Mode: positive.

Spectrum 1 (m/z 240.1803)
Large (over 20%) at m/z 89.060 [C4H9O2+], 133.086, 195.123 [C8H19O5+ (loss of C2H7N)].
Small (up to 20%) at m/z 84.960, 127.050, 151.097 [C6H15O4+ (loss of C4H11NO)], 177.112 [C8H17O4+ (loss of C2H9NO)], 181.097, 216.951, 234.961.
Call: [M+NH4]+ of C10H22O5; best candidate, uncertain: 3,6,9,12-Tetraoxatetradecan-1-ol, CCOCCOCCOCCOCCO. Estimated probability 0.70. Observed at 1.6 min.
Candidates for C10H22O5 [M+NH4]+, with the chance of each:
3,6,9,12-Tetraoxatetradecan-1-ol, CCOCCOCCOCCOCCO 0.70
not listed 0.30

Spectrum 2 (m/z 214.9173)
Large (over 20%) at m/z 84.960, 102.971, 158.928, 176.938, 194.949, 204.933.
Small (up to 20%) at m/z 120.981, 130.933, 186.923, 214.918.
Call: Likely inorganic or metal-containing ion. Estimated probability 0.80. Observed at 1.7 min.

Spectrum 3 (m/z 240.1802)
Large (over 20%) at m/z 89.060 [C4H9O2+], 133.086, 195.123 [C8H19O5+ (loss of C2H7N)].
Small (up to 20%) at m/z 107.071 [C4H11O3+], 151.097 [C6H15O4+ (loss of C4H11NO)], 177.113 [C8H17O4+ (loss of C2H9NO)].
Call: [M+NH4]+ of C10H22O5, probably 3,6,9,12-Tetraoxatetradecan-1-ol, CCOCCOCCOCCOCCO. Estimated probability 0.72. Observed at 1.8 min.
Candidates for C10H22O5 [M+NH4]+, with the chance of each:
3,6,9,12-Tetraoxatetradecan-1-ol, CCOCCOCCOCCOCCO 0.72
not listed 0.28

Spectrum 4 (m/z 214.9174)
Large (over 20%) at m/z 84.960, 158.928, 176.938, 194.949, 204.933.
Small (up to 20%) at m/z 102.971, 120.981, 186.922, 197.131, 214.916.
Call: Likely inorganic or metal-containing ion. Estimated probability 0.80. Observed at 1.9 min.

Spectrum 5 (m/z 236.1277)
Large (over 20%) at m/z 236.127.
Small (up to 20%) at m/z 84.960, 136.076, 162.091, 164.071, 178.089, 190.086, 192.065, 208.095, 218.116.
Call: The ion is C13H18NO3+. Observed at 1.9 min.

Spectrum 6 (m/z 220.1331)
Large (over 20%) at m/z 220.133 [C13H18NO2+ precursor].
Small (up to 20%) at m/z 158.096, 160.076 [C10H10NO+ (loss of C3H8O)], 174.090, 174.127 [C12H16N+ (loss of CH2O2)], 175.086, 192.100, 202.083, 202.098 [C13H14O2+•], 202.122 [C13H16NO+ (loss of H2O)].
Call: Likely formula C13H17NO2 ([M+H]+, ion C13H18NO2+). Estimated probability 0.76. Observed at 2.2 min.
Candidates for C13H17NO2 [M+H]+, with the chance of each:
Pethidinic acid, CN1CCC(C(=O)O)(c2ccccc2)CC1 0.32
Dihydrosecurinine, O=C1CC2=CCC3CC2(O1)C1CCCCN31 0.04
not listed 0.64

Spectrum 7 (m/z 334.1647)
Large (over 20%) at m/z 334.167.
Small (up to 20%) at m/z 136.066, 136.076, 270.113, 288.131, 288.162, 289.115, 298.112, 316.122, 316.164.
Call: Best ion formula, uncertain: C18H24NO5+. Observed at 2.4 min.

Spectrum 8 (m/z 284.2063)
Large (over 20%) at m/z 89.060 [C4H9O2+], 133.086, 239.149 [C10H23O6+ (loss of C2H7N)].
Small (up to 20%) at m/z 151.096 [C6H15O4+], 177.112, 195.123 [C8H19O5+ (loss of C4H11NO)].
Call: [M+NH4]+ of C12H26O6; best candidate, uncertain: 3,6,9,12,15-Pentaoxaheptadecan-1-ol, CCOCCOCCOCCOCCOCCO. Class: Organooxygen compounds. Estimated probability 0.54. Observed at 2.5 min.
Candidates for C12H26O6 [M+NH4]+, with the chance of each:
3,6,9,12,15-Pentaoxaheptadecan-1-ol, CCOCCOCCOCCOCCOCCO 0.54
not listed 0.46

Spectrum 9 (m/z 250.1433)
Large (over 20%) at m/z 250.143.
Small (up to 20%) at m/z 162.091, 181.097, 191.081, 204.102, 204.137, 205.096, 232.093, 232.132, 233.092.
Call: The ion is C14H20NO3+. Observed at 2.5 min.

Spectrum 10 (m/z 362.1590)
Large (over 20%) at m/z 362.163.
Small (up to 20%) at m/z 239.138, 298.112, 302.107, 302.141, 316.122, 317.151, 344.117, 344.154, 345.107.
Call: No formula scored well. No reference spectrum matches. Observed at 2.5 min.

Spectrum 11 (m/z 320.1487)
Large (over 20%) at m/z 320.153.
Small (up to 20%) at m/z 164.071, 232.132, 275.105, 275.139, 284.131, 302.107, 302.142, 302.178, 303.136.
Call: No formula scored well. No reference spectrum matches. Observed at 2.6 min.

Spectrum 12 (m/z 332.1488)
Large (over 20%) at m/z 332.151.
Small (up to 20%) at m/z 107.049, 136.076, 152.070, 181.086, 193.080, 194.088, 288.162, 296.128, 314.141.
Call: Likely formula C18H21NO5 ([M+H]+, ion C18H22NO5+). Observed at 2.7 min.

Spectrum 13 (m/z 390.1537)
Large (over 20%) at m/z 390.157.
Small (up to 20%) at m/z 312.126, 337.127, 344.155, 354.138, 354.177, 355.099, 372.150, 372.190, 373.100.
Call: Best ion formula, uncertain: C20H24NO7+. Observed at 2.7 min.

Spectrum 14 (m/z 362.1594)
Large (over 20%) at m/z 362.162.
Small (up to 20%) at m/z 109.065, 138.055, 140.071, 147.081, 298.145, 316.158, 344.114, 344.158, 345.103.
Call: Best ion formula, uncertain: C19H24NO6+. Observed at 2.7 min.

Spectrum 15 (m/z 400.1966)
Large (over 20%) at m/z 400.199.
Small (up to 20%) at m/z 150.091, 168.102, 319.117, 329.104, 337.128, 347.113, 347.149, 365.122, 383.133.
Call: The ion is C19H30NO8+. This scan alone may not settle the call. Observed at 2.8 min.

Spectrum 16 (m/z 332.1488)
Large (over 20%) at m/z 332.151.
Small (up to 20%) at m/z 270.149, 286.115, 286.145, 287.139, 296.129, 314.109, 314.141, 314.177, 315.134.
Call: The ion is C18H22NO5+. Observed at 2.8 min.

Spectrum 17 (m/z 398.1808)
Large (over 20%) at m/z 168.102 [C9H14NO2+], 398.182 [C19H28NO8+ precursor].
Small (up to 20%) at m/z 122.060 [C7H8NO+], 150.091 [C9H12NO+], 299.129 [C18H19O4+ (loss of CH9NO4)], 345.134 [C19H21O6+ (loss of 2 H2O + NH3)], 363.105, 363.147, 380.137, 381.114.
Call: Likely formula C19H27NO8 ([M+H]+, ion C19H28NO8+). Estimated probability 0.81. Observed at 2.8 min.

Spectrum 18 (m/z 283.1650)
Large (over 20%) at m/z 89.060, 133.086, 283.165 [C14H23N2O4+ precursor].
Small (up to 20%) at m/z 177.112, 265.155 [C14H21N2O3+ (loss of H2O)].
Call: Likely formula C14H22N2O4 ([M+H]+, ion C14H23N2O4+). This scan alone may not settle the call. Estimated probability 0.77. Observed at 2.9 min.

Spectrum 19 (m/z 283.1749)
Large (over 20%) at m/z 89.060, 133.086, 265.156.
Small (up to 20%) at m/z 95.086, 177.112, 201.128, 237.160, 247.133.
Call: Small ions: 95.086 C7H11+, 89.060 C4H9O2+. No formula scored well. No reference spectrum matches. Observed at 3.0 min.

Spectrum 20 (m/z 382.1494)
Large (over 20%) at m/z 150.091 [C9H12NO+], 168.102 [C9H14NO2+], 292.155 [C16H22NO4+ (loss of C2H2O4)], 338.159, 347.114 [C18H19O7+ (loss of H2O + NH3)], 364.140 [C18H22NO7+ (loss of H2O)], 365.122, 382.148 [C18H24NO8+ precursor].
Small (up to 20%) at m/z 329.101, 329.139.
Call: Likely formula C18H23NO8 ([M+H]+, ion C18H24NO8+). Estimated probability 0.81. Observed at 3.0 min.

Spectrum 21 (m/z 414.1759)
Large (over 20%) at m/z 255.102 [C16H15O3+], 273.113 [C16H17O4+], 315.124 [C18H19O5+ (loss of CH9NO4)], 333.133 [C18H21O6+ (loss of CH7NO3)], 343.119 [C19H19O6+ (loss of H9NO3)], 361.129 [C19H21O7+ (loss of 2 H2O + NH3)], 361.166, 379.101, 379.141, 397.155.
Call: Likely formula C19H24O9 ([M+NH4]+, ion C19H28NO9+). Estimated probability 0.94. Observed at 3.0 min.

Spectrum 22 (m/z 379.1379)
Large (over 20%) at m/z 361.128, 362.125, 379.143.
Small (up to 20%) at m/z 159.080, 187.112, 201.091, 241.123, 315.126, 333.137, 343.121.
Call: Precursor loses H2O to 361.128. Small ions: 159.080 C11H11O+. No formula scored well. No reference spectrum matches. Observed at 3.1 min.

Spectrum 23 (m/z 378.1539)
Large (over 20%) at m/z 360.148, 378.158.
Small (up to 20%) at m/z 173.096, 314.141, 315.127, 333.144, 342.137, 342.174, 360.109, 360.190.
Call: No formula scored well. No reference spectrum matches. Observed at 3.1 min.

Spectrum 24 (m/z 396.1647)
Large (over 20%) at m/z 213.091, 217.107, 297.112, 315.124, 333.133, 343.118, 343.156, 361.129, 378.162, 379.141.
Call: Precursor loses H2O + NH3 to 361.129. No formula scored well. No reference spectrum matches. Observed at 3.1 min.

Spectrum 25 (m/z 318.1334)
Large (over 20%) at m/z 226.123 [C15H16NO+ (loss of C2H4O4)], 290.139 [C16H20NO4+ (loss of CO)], 300.124 [C17H18NO4+ (loss of H2O)], 318.135 [C17H20NO5+ precursor].
Small (up to 20%) at m/z 174.092 [C11H12NO+], 202.122, 212.107 [C14H14NO+], 244.133 [C15H18NO2+ (loss of C2H2O3)], 272.127, 300.162.
Call: Likely formula C17H19NO5 ([M+H]+, ion C17H20NO5+). Estimated probability 0.84. Observed at 3.1 min.

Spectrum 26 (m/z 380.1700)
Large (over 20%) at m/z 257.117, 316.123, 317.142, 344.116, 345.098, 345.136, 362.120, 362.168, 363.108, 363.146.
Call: No formula scored well. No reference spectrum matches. Observed at 3.2 min.

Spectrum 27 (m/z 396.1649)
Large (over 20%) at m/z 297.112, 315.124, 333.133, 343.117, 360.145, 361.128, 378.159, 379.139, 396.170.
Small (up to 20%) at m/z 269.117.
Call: Precursor loses NH3 to 379.139, H2O + NH3 to 361.128, 2 H2O to 360.145. No formula scored well. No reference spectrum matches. Observed at 3.2 min.

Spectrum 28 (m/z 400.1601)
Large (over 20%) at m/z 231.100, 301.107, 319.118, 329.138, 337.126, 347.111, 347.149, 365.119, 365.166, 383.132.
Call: No formula scored well. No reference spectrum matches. Observed at 3.3 min.

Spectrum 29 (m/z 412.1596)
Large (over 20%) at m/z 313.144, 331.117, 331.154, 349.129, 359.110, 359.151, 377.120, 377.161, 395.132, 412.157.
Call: No formula scored well. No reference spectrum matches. Observed at 3.3 min.

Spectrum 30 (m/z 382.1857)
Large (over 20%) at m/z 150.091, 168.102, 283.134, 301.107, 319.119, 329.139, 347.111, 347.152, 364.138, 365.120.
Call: No formula scored well. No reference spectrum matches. Observed at 3.3 min.

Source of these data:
Source given for the study: environmental samples
MS platform: Q Exactive
Preparation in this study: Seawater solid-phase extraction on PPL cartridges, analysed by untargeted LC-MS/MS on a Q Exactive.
Extract: PPL solid-phase extraction
Material: coastal sea water DOM
Study: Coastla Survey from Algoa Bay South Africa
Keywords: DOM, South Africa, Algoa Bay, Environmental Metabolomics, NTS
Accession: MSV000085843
